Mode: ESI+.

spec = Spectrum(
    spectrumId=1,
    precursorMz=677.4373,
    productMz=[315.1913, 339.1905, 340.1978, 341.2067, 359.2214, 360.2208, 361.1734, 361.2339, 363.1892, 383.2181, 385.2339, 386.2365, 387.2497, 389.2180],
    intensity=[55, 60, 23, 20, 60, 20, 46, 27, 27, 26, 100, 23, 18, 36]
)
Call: Formula candidates: C37H61N2O9+ (97% of fragment height). Elutes at 372 s.

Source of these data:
Species named by the depositors: Porites
Instrument: maXis
Sample: method: maXis QTOF
Title: Coral Interface Metabolomics
Repository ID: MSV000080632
